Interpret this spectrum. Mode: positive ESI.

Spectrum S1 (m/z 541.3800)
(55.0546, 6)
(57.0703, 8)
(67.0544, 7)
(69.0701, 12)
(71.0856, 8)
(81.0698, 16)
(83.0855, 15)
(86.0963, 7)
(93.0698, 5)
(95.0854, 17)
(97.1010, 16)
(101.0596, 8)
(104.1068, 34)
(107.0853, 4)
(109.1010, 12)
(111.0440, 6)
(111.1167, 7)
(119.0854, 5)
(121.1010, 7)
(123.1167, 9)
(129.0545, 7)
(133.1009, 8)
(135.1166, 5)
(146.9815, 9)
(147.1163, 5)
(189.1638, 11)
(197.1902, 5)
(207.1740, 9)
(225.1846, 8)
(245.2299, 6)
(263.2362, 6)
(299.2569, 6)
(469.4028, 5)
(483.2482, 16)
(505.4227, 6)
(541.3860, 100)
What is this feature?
Low-mass fragments fit 123.1167 C9H15+, 109.1010 C8H13+, 104.1068 C5H14NO+, 97.1010 C7H13+, 95.0854 C7H11+, 83.0855 C6H11+, 81.0698 C6H9+, 69.0701 C5H9+. Eluted at 5.7 min.

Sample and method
Organism or sample type: Homo sapiens
Acquired on: Q Exactive
Preparation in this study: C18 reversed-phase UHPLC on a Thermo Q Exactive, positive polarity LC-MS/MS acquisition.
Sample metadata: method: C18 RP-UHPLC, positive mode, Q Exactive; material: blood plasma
Title: ONR HumanStudy
Tags: Sleep
Repository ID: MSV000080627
